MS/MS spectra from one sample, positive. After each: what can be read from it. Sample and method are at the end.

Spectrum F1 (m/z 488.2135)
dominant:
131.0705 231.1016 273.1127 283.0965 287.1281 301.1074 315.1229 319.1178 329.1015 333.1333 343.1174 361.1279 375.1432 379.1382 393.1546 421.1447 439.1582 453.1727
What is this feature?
Likely formula C22H30O11 ([M+NH4]+, ion C22H34NO11+). It comes off at 6.9 min.

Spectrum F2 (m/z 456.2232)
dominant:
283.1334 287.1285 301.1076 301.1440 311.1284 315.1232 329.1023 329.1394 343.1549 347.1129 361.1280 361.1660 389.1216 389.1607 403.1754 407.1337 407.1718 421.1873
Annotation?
Likely formula C22H30O9 ([M+NH4]+, ion C22H34NO9+). It comes off at 6.8 min.

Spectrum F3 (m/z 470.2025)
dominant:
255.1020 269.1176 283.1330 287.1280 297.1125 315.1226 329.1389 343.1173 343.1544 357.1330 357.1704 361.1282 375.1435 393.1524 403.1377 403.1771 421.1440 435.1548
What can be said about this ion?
Likely formula C22H28O10 ([M+NH4]+, ion C22H32NO10+). It comes off at 7.0 min.

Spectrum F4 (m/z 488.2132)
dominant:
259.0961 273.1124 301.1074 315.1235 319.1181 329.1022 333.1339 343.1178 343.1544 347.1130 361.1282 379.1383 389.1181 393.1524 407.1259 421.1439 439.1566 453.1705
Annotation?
Best ion formula, uncertain: C22H34NO11+. It comes off at 7.0 min.

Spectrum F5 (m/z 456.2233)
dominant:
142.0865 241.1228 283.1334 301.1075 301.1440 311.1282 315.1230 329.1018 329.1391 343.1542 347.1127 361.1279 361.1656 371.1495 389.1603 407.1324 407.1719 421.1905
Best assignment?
The ion is C22H34NO9+. It comes off at 7.1 min.

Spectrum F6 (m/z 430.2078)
dominant:
215.1070 [C14H15O2+] 229.1225 [C15H17O2+] 243.1020 257.1173 261.1120 275.1280 285.1123 [C17H17O4+ loss of C3H15NO5] 303.1232 [C17H19O5+ loss of C3H13NO4] 317.1387 [C18H21O5+ loss of C2H11NO4] 321.1338 [C17H21O6+ loss of C3H11NO3] 331.1176 335.1124 335.1494 [C18H23O6+ loss of C2H9NO3] 345.1333 349.1286 [C18H21O7+ loss of C2H11NO2] 363.1439 381.1545 [C19H25O8+ loss of CH7NO] 395.1717 [C20H27O8+ loss of H2O + NH3]
What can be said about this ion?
Likely formula C20H28O9 ([M+NH4]+, ion C20H32NO9+). It comes off at 6.9 min.

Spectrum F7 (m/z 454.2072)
dominant:
271.1337 [C17H19O3+ loss of C5H13NO6] 281.1178 299.1282 313.1439 [C19H21O4+ loss of C3H11NO5] 327.1232 [C19H19O5+ loss of C3H13NO4] 327.1597 [C20H23O4+ loss of C2H9NO5] 331.1544 [C19H23O5+ loss of C3H9NO4] 341.1387 [C20H21O5+ loss of C2H11NO4] 345.1337 [C19H21O6+ loss of C3H11NO3] 359.1490 373.1649 [C21H25O6+ loss of CH7NO3] 377.1609 [C20H25O7+ loss of C2H7NO2] 387.1440 [C21H23O7+ loss of CH9NO2] 391.1750 401.2026 405.1534 419.1643 437.1786
Identity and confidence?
Likely formula C22H28O9 ([M+NH4]+, ion C22H32NO9+). It comes off at 7.2 min.

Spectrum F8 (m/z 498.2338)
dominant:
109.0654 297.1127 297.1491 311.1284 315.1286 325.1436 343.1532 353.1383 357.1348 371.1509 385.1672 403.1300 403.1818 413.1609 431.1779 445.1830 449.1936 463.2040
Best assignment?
Likely formula C24H32O10 ([M+NH4]+, ion C24H36NO10+). It comes off at 6.8 min.

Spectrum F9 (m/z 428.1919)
dominant:
231.1019 [C14H15O3+ loss of C6H15NO6] 273.1126 301.1072 [C17H17O5+ loss of C3H13NO4] 301.1436 [C18H21O4+ loss of C2H9NO5] 315.1228 [C18H19O5+ loss of C2H11NO4] 315.1595 [C19H23O4+ loss of CH7NO5] 319.1180 [C17H19O6+ loss of C3H11NO3] 333.1334 [C18H21O6+ loss of C2H9NO3] 333.1703 [C19H25O5+ loss of CH5NO4] 343.1546 351.1440 [C18H23O7+ loss of C2H7NO2] 361.1280 361.1658 365.1595 379.1379 379.1768 393.1536 393.1920
What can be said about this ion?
Likely formula C20H26O9 ([M+NH4]+, ion C20H30NO9+). It comes off at 7.1 min.

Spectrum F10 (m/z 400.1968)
dominant:
217.1219 227.1073 231.1021 245.1175 259.1333 [C16H19O3+ loss of C3H11NO5] 273.1125 [C16H17O4+ loss of C3H13NO4] 277.1436 [C16H21O4+ loss of C3H9NO4] 287.1282 [C17H19O4+ loss of C2H11NO4] 291.1232 [C16H19O5+ loss of C3H11NO3] 302.2845 305.1385 [C17H21O5+ loss of C2H9NO3] 319.1547 [C18H23O5+ loss of CH7NO3] 323.1492 [C17H23O6+ loss of C2H7NO2] 333.1336 [C18H21O6+ loss of CH9NO2] 337.1647 [C18H25O6+ loss of CH5NO2] 351.1441 [C18H23O7+ loss of CH7NO] 365.1596 [C19H25O7+ loss of H2O + NH3] 383.1710 [C19H27O8+ loss of NH3]
Best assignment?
Likely formula C19H26O8 ([M+NH4]+, ion C19H30NO8+). It comes off at 7.0 min.

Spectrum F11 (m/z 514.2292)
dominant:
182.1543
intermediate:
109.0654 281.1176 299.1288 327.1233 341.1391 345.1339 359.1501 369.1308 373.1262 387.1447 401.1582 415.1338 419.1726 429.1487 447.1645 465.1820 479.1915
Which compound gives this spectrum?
Best ion formula, uncertain: C24H36NO11+. A better scan would help confirm this. It comes off at 7.1 min.

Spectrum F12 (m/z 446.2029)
dominant:
122.0967 231.1015 [C14H15O3+] 259.0970 273.1126 277.1074 287.0917 291.1231 301.1071 [C17H17O5+ loss of C3H15NO5] 305.1023 319.1179 [C17H19O6+ loss of C3H13NO4] 333.1337 [C18H21O6+ loss of C2H11NO4] 337.1285 [C17H21O7+ loss of C3H11NO3] 347.1126 351.1438 365.1227 379.1371 397.1494 [C19H25O9+ loss of CH7NO] 411.1629
What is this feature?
The ion is C20H32NO10+. It comes off at 6.9 min.

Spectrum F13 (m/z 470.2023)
dominant:
241.1226 [C16H17O2+] 255.1022 [C16H15O3+] 269.1180 297.1131 315.1235 325.1075 [C19H17O5+ loss of C3H15NO5] 329.1392 [C19H21O5+ loss of C3H11NO5] 343.1179 [C19H19O6+ loss of C3H13NO4] 357.1335 [C20H21O6+ loss of C2H11NO4] 357.1713 [C21H25O5+ loss of CH7NO5] 361.1288 [C19H21O7+ loss of C3H11NO3] 375.1440 [C20H23O7+ loss of C2H9NO3] 389.1604 [C21H25O7+ loss of CH7NO3] 393.1516 403.1386 403.1780 421.1447 435.1566
What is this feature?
The ion is C22H32NO10+. It comes off at 6.8 min.

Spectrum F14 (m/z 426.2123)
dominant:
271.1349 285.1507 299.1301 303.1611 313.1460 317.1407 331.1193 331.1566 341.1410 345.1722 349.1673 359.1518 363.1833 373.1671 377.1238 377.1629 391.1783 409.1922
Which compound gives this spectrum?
The ion is C21H32NO8+. It comes off at 7.0 min.

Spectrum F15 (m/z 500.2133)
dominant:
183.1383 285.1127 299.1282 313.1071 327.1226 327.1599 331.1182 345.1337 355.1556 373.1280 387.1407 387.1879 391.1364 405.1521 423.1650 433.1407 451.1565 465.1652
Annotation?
The ion is C23H34NO11+. A better scan would help confirm this. It comes off at 6.9 min.

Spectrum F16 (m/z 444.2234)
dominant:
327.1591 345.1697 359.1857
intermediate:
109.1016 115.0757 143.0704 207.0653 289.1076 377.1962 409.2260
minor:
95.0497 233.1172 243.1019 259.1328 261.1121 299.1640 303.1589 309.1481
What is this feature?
Best ion formula, uncertain: C21H34NO9+. It comes off at 7.1 min.

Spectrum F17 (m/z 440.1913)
dominant:
345.1338 [C19H21O6+ loss of C2H9NO3] 373.1287 [C20H21O7+ loss of CH9NO2] 391.1389 [C20H23O8+ loss of CH7NO] 405.1539 405.1925 408.2312 422.1452 423.1577
intermediate:
257.1180 [C16H17O3+ loss of C5H13NO6] 285.1127 299.1284 [C18H19O4+ loss of C3H11NO5] 313.1438 [C19H21O4+ loss of C2H9NO5] 317.1389 [C18H21O5+ loss of C3H9NO4] 327.1599 [C20H23O4+ loss of CH7NO5] 345.1706 [C20H25O5+ loss of CH5NO4] 363.1443 [C19H23O7+ loss of C2H7NO2] 377.1581 387.1835
Best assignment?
Likely formula C21H26O9 ([M+NH4]+, ion C21H30NO9+). It comes off at 6.8 min.

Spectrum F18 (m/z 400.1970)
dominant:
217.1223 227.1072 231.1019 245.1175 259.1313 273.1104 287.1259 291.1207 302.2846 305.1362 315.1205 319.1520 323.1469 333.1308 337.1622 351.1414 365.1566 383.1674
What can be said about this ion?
The ion is C19H30NO8+. A better scan would help confirm this. It comes off at 6.8 min.

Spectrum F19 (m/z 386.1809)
dominant:
203.1069 [C13H15O2+ loss of C5H13NO6] 217.0864 231.1018 245.1173 [C15H17O3+ loss of C3H11NO5] 259.0969 [C15H15O4+ loss of C3H13NO4] 263.1282 [C15H19O4+ loss of C3H9NO4] 273.1124 [C16H17O4+ loss of C2H11NO4] 277.1074 [C15H17O5+ loss of C3H11NO3] 291.1230 [C16H19O5+ loss of C2H9NO3] 305.1021 [C16H17O6+ loss of C2H11NO2] 309.1333 [C16H21O6+ loss of C2H7NO2] 319.1176 319.1541 323.1489 337.1281 351.1434 351.1807 369.1541
Best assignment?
The ion is C18H28NO8+. It comes off at 7.0 min.

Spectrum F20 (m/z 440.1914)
dominant:
285.1130 299.1285 [C18H19O4+ loss of C3H11NO5] 313.1074 [C18H17O5+ loss of C3H13NO4] 327.1602 [C20H23O4+ loss of CH7NO5] 331.1180 [C18H19O6+ loss of C3H11NO3] 345.1336 [C19H21O6+ loss of C2H9NO3] 345.1710 [C20H25O5+ loss of CH5NO4] 359.1863 363.1443 [C19H23O7+ loss of C2H7NO2] 373.1279 373.1661 377.1575 387.1818 391.1385 391.1778 405.1533 405.1927 423.1577
Best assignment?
Likely formula C21H26O9 ([M+NH4]+, ion C21H30NO9+). It comes off at 7.0 min.

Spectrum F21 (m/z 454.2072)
dominant:
271.1333 [C17H19O3+ loss of C5H13NO6] 281.1177 299.1286 313.1441 [C19H21O4+ loss of C3H11NO5] 317.1391 [C18H21O5+ loss of C4H11NO4] 327.1231 [C19H19O5+ loss of C3H13NO4] 341.1388 [C20H21O5+ loss of C2H11NO4] 345.1336 [C19H21O6+ loss of C3H11NO3] 359.1496 [C20H23O6+ loss of C2H9NO3] 373.1649 [C21H25O6+ loss of CH7NO3] 377.1611 [C20H25O7+ loss of C2H7NO2] 387.1422 391.1773 [C21H27O7+ loss of CH5NO2] 401.1519 405.1556 [C21H25O8+ loss of CH7NO] 418.2597 419.1673 437.1817 [C22H29O9+ loss of NH3]
Best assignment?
The ion is C22H32NO9+. It comes off at 6.8 min.

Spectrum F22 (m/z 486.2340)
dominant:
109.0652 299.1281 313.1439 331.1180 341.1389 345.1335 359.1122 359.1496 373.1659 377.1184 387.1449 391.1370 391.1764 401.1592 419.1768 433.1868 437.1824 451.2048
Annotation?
Likely formula C23H32O10 ([M+NH4]+, ion C23H36NO10+). It comes off at 7.1 min.

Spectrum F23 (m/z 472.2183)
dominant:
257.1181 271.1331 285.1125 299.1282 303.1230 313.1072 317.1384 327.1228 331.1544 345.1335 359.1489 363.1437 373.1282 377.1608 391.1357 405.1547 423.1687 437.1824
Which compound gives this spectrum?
The ion is C22H34NO10+. It comes off at 7.1 min.

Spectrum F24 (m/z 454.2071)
dominant:
239.1077 [C16H15O2+] 271.1333 [C17H19O3+ loss of C5H13NO6] 281.1178 299.1285 313.1440 [C19H21O4+ loss of C3H11NO5] 327.1232 [C19H19O5+ loss of C3H13NO4] 331.1542 [C19H23O5+ loss of C3H9NO4] 341.1383 341.1756 [C21H25O4+ loss of CH7NO5] 345.1336 [C19H21O6+ loss of C3H11NO3] 359.1494 [C20H23O6+ loss of C2H9NO3] 373.1653 [C21H25O6+ loss of CH7NO3] 377.1606 [C20H25O7+ loss of C2H7NO2] 387.1423 391.1756 [C21H27O7+ loss of CH5NO2] 405.1543 419.1655 437.1801
Annotation?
The ion is C22H32NO9+. It comes off at 7.0 min.

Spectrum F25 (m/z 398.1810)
dominant:
243.1015 261.1126 [C15H17O4+ loss of C4H11NO4] 271.0972 [C16H15O4+ loss of C3H13NO4] 275.1283 [C16H19O4+ loss of C3H9NO4] 285.1489 [C18H21O3+ loss of CH7NO5] 289.1077 [C16H17O5+ loss of C3H11NO3] 303.1232 [C17H19O5+ loss of C2H9NO3] 303.1596 [C18H23O4+ loss of CH5NO4] 321.1337 [C17H21O6+ loss of C2H7NO2] 331.1177 331.1548 335.1494 [C18H23O6+ loss of CH5NO2] 345.1704 349.1282 349.1660 363.1433 363.1815 381.1545
What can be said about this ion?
Likely formula C19H24O8 ([M+NH4]+, ion C19H28NO8+). It comes off at 7.1 min.

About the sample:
Source given for the study: environmental samples
Acquired on: Q Exactive
Sample: setting: California Current Ecosystem, open ocean; material: seawater dissolved organic matter; extract: solid-phase extraction, PPL cartridge
Title: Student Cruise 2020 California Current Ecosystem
